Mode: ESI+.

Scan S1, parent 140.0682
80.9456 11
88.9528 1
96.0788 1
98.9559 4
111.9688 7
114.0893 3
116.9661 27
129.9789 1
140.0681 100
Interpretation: Likely inorganic or metal-containing ion. Confidence 0.80. tR 4.7 min.

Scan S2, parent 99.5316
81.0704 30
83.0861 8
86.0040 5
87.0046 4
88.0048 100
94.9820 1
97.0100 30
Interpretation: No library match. No confident formula. tR 4.7 min.

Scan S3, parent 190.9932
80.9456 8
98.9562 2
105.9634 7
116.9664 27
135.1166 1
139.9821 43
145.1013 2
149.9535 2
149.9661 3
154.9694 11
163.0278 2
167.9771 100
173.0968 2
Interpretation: Likely inorganic or metal-containing ion. Confidence 0.80. tR 4.7 min.

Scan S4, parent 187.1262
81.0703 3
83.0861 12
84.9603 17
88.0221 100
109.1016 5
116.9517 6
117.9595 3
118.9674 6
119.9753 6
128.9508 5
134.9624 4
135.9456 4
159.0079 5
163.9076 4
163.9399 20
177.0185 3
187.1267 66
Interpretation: Tentatively 3-cyclohexyl-1,1-dimethylthiourea, CN(C)C(=S)NC1CCCCC1 (C9H18N2S, [M+H]+). Confidence 0.67. tR 4.7 min.
Peak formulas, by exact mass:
83.0861 C6H11+ (C3H8N2S lost)
88.0221 C3H6NS+ (C6H13N lost)
109.1016 C8H13+ (CH6N2S lost)
187.1267 precursor
Possible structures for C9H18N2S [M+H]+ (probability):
67% 3-cyclohexyl-1,1-dimethylthiourea, CN(C)C(=S)NC1CCCCC1
33% other

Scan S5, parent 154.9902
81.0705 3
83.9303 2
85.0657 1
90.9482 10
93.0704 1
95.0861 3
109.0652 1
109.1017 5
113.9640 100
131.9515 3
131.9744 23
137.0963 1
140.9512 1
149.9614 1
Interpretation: Reads as iron adduct ion (FeC4H7N2O+). Confidence 0.92. tR 4.7 min.

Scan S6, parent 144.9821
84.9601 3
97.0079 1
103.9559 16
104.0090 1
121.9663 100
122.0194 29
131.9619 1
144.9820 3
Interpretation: Likely inorganic or metal-containing ion. Confidence 0.80. tR 4.8 min.

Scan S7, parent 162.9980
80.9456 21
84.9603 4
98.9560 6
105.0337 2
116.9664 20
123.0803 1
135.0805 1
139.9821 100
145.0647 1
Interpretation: Likely inorganic or metal-containing ion. Confidence 0.80. tR 4.7 min.

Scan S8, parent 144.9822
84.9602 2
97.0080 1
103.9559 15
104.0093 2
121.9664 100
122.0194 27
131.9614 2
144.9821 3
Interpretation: Likely inorganic or metal-containing ion. Confidence 0.80. tR 4.7 min.

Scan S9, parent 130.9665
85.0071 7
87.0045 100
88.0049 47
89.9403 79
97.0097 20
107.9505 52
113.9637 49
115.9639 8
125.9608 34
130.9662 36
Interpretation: Likely inorganic or metal-containing ion. Confidence 0.80. tR 4.7 min.

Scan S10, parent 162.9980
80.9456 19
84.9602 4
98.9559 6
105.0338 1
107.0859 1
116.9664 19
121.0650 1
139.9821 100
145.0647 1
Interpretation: Likely inorganic or metal-containing ion. Confidence 0.80. tR 4.6 min.

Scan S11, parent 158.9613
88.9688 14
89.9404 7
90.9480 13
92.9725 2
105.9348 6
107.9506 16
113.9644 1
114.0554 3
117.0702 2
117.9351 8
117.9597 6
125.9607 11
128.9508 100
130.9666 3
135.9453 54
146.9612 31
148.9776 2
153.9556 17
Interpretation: Likely inorganic or metal-containing ion. Confidence 0.80. tR 4.7 min.

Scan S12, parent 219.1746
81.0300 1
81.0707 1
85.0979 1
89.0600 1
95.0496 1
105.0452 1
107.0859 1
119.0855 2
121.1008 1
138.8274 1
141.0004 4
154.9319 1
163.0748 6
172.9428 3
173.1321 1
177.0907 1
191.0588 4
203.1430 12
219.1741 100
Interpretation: Tentatively 3,5-Di-tert-butyl-4-hydroxybenzyl alcohol, CC(C)(C)c1cc(CO)cc(C(C)(C)C)c1O (C15H24O2, [M+H-H2O]+). tR 4.6 min.

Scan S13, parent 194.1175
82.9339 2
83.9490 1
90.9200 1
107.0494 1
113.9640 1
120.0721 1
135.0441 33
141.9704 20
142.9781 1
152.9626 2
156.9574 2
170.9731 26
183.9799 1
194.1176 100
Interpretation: Ion formula probably C11H16NO2+. A better scan would help confirm this. tR 4.7 min.

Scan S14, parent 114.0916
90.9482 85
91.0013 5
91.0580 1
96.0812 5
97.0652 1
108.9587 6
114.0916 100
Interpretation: The ion is C6H12NO+. tR 4.7 min.

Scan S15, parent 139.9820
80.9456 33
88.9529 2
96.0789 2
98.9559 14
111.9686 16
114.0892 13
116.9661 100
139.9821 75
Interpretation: Likely inorganic or metal-containing ion. Confidence 0.80. tR 4.7 min.

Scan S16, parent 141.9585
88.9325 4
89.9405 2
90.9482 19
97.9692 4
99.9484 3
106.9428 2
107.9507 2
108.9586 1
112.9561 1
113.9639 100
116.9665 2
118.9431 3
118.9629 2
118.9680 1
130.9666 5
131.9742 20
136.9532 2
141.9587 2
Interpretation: Likely inorganic or metal-containing ion. Confidence 0.80. tR 4.7 min.

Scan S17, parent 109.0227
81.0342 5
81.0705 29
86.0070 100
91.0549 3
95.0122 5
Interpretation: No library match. No confident formula. tR 4.7 min.

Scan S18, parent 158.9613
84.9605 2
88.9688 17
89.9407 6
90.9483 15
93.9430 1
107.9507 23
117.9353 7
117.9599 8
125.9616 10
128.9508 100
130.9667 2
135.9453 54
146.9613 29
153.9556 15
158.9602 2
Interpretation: Likely inorganic or metal-containing ion. Confidence 0.80. tR 4.6 min.

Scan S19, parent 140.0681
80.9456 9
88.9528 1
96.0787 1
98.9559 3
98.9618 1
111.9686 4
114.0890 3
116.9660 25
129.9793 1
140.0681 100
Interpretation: Likely inorganic or metal-containing ion. Confidence 0.80. tR 4.8 min.

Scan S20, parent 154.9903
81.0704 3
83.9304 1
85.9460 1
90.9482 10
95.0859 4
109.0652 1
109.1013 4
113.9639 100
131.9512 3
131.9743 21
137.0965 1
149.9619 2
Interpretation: Reads as iron adduct ion (FeC4H7N2O+). Confidence 0.92. tR 4.8 min.

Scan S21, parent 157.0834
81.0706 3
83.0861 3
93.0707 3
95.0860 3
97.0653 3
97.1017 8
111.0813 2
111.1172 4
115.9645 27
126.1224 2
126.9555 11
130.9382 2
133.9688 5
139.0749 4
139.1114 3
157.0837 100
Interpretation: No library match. No confident formula. tR 4.7 min.

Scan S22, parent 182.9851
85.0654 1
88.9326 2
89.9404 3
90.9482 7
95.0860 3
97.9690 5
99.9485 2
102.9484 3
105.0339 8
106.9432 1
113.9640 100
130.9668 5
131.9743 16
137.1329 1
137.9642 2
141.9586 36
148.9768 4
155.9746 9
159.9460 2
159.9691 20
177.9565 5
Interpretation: Likely inorganic or metal-containing ion. Confidence 0.80. tR 4.6 min.

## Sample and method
Organism or sample type: Streptomyces albus
Mass spectrometer: Q Exactive
Study design: Streptomyces albus ATCC 21838 was grown on ISP2 agar and extracted with butanol and methanol to profile its metabolites.
Preparation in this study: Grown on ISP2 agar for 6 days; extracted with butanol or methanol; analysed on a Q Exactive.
Medium: ISP2 agar
Time: 6 days
Strain: ATCC 21838
Project: Streptomyces albus ATCC 21838
